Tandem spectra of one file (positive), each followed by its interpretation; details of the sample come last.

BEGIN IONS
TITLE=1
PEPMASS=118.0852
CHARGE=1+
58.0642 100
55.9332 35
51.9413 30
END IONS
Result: The ion is C5H12NO2+. tR 11 s.
Peak formulas, by exact mass: 58.0642 C3H8N+ (C2H4O2 lost)

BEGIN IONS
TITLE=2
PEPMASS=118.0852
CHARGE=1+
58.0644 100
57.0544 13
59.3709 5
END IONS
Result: The ion is C5H12NO2+. This scan alone may not settle the call. tR 12 s.
Peak formulas, by exact mass: 58.0644 C3H8N+ (C2H4O2 lost)

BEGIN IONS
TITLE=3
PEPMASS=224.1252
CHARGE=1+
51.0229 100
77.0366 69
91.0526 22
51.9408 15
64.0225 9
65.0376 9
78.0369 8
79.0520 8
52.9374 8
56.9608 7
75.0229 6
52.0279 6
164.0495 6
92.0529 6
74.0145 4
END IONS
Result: The ion is C12H18NO3+. This scan alone may not settle the call. tR 14 s.
Peak formulas, by exact mass: 91.0526 C7H7+; 65.0376 C5H5+; 51.0229 C4H3+

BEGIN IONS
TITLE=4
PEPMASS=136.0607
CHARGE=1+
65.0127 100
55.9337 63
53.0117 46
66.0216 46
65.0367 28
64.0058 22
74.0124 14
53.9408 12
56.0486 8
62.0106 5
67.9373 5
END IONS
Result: Tentative composition C5H6N5+. tR 27 s.
Peak formulas, by exact mass: 65.0127 C3HN2+ (C2H5N3 lost); 53.0117 C2HN2+ (C3H5N3 lost)

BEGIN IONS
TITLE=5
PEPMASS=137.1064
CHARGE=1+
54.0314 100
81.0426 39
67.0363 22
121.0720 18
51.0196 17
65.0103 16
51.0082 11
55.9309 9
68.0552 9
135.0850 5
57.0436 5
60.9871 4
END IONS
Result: Ion C8H13N2+, likely [M+H]+ of C8H12N2; structure open. Some main peaks are unassigned, so the spectrum may be mixed. tR 31 s.

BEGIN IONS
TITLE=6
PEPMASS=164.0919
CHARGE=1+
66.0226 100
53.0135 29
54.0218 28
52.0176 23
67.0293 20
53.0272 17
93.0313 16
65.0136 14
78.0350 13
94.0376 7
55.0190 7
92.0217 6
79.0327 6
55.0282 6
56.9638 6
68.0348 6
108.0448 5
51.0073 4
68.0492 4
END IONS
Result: [M+H]+ of C7H9N5, probably 6-dimethylaminopurine, CN(C)c1ncnc2nc[nH]c12. tR 32 s.
Possible structures for C7H9N5 [M+H]+ (probability): 6-dimethylaminopurine, CN(C)c1ncnc2nc[nH]c12, p=0.87; other, p=0.13
Peak formulas, by exact mass: 78.0350 C5H4N+ (C2H6N4 lost); 67.0293 C3H3N2+ (C4H7N3 lost); 65.0136 C3HN2+ (C4H9N3 lost); 55.0282 C2H3N2+; 53.0135 C2HN2+; 52.0176 C3H2N+

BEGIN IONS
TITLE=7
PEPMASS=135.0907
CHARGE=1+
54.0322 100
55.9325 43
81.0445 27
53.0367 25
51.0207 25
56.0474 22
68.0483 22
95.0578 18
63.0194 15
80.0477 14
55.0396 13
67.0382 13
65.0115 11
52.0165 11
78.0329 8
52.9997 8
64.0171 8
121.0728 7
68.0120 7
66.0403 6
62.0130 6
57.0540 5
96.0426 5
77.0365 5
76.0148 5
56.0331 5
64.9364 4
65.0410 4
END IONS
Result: The ion is C8H11N2+. This scan alone may not settle the call. Some main peaks are unassigned, so the spectrum may be mixed. tR 32 s.

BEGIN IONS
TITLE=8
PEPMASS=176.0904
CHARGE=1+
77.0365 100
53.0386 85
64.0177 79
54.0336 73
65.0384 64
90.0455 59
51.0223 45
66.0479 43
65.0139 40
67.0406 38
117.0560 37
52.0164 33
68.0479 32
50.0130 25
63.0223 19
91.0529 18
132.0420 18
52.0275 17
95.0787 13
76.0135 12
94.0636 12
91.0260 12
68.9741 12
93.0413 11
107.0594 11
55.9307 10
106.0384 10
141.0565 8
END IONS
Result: Tentative composition C8H10N5+. This scan alone may not settle the call. tR 37 s.
Peak formulas, by exact mass: 107.0594 C6H7N2+ (C2H3N3 lost); 106.0384 C5H4N3+ (C3H6N2 lost); 94.0636 C6H8N+ (C2H2N4 lost); 68.0479 C4H6N+; 65.0384 C5H5+; 65.0139 C3HN2+; 64.0177 C4H2N+; 63.0223 C5H3+; 54.0336 C3H4N+; 53.0386 C4H5+; 52.0164 C3H2N+; 51.0223 C4H3+

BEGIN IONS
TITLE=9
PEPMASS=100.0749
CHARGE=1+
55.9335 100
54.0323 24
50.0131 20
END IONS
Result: Tentative composition C5H10NO+. Some main peaks are unassigned, so the spectrum may be mixed. tR 40 s.

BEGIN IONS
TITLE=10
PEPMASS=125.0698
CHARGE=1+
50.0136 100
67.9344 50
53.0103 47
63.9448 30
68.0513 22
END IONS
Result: Tentative composition C6H9N2O+. Some main peaks are unassigned, so the spectrum may be mixed. tR 41 s.

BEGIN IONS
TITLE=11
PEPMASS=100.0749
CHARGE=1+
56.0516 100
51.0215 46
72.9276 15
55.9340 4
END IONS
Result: Tentative composition C5H10NO+. Some main peaks are unassigned, so the spectrum may be mixed. tR 41 s.

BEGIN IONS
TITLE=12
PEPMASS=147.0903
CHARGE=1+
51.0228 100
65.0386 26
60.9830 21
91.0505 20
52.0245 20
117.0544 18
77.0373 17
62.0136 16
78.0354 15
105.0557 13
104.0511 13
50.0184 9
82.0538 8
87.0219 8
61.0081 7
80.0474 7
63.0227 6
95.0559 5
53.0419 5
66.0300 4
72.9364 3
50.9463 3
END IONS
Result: Ion C9H11N2+, likely [M+H]+ of C9H10N2; structure open. tR 42 s.
Possible structures for C9H10N2 [M+H]+ (probability): Dimethylbenzimidazole, Cc1cc2nc[nH]c2cc1C, p=0.48; 1,3-Dimethylpyrrolo[1,2-a]pyrazine, Cc1cn2cccc2c(C)n1, p=0.06; 3,4-Dimethylpyrrolo[1,2-a]pyrazine, Cc1ncc2cccn2c1C, p=0.05; other, p=0.41
Peak formulas, by exact mass: 77.0373 C6H5+ (C3H6N2 lost); 65.0386 C5H5+ (C4H6N2 lost); 63.0227 C5H3+ (C4H8N2 lost); 51.0228 C4H3+ (C5H8N2 lost)

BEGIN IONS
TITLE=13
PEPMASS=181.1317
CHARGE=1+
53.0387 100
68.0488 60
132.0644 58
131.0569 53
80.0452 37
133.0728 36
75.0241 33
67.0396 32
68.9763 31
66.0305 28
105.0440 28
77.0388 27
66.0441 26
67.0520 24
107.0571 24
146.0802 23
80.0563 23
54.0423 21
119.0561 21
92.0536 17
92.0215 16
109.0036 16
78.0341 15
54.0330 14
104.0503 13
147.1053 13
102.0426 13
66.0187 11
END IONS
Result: The ion is C10H17N2O+. This scan alone may not settle the call. Some main peaks are unassigned, so the spectrum may be mixed. tR 47 s.

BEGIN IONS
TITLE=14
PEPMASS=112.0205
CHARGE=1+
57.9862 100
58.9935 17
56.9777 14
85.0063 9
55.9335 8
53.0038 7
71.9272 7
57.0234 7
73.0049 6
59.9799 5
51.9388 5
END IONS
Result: Likely inorganic or metal-containing ion. tR 49 s.

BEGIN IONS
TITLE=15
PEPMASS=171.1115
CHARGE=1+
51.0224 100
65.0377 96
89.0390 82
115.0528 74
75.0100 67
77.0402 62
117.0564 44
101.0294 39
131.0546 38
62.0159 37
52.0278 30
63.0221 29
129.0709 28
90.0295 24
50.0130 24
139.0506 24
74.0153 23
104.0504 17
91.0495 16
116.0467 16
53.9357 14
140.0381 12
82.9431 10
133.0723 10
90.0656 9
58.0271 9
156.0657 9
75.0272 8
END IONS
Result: Tentative composition C8H15N2O2+. tR 49 s.
Peak formulas, by exact mass: 104.0504 C7H6N+ (CH9NO2 lost); 91.0495 C2H7N2O2+ (C6H8 lost); 89.0390 C7H5+ (CH10N2O2 lost); 65.0377 C5H5+; 63.0221 C5H3+; 58.0271 C2H4NO+; 51.0224 C4H3+

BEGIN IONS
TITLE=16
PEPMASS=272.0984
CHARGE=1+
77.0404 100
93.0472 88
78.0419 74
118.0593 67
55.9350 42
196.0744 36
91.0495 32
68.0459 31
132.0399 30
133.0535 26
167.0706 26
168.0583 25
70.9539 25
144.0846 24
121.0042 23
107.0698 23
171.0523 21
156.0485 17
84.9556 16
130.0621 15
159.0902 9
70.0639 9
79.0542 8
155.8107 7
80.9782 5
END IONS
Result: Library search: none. Formula: undetermined. Small ions: 107.0698 C4H11O3+, 79.0542 C6H7+, 70.0639 C4H8N+. tR 50 s.

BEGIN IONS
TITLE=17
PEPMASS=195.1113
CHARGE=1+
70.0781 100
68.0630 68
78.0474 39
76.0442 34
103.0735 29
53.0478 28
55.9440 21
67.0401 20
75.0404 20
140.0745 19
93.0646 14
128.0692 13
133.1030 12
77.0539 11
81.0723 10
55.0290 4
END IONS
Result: Ion C10H15N2O2+, likely [M+H]+ of C10H14N2O2; structure open. This scan alone may not settle the call. tR 52 s.
Possible structures for C10H14N2O2 [M+H]+ (probability): O=C1C2CCCN2C(=O)C2CCCN12, p=0.35; other, p=0.65
Peak formulas, by exact mass: 128.0692 C6H10NO2+ (C4H5N lost); 103.0735 C5H11O2+ (C5H4N2 lost); 93.0646 C2H9N2O2+

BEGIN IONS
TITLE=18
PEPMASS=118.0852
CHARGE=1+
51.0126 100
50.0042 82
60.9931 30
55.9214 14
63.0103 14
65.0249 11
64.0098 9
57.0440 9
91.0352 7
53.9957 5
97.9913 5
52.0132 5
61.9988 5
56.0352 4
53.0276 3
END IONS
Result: The ion is C5H12NO2+. This scan alone may not settle the call. Some main peaks are unassigned, so the spectrum may be mixed. tR 55 s.

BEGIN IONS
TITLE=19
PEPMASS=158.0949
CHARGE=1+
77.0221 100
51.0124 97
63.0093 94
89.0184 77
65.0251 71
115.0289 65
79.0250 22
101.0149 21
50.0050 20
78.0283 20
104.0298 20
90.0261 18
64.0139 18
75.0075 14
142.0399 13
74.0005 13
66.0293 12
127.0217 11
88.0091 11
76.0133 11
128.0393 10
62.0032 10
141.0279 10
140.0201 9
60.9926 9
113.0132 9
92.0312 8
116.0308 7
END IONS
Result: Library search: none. Formula: undetermined. tR 55 s.

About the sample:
Organism or sample type: Antarctic bacteria
Mass spectrometer: Agilent QTOF
Study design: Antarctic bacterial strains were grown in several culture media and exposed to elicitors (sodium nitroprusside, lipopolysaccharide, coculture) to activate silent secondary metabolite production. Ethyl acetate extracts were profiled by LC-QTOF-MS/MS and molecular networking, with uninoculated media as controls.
Medium: M1
Project: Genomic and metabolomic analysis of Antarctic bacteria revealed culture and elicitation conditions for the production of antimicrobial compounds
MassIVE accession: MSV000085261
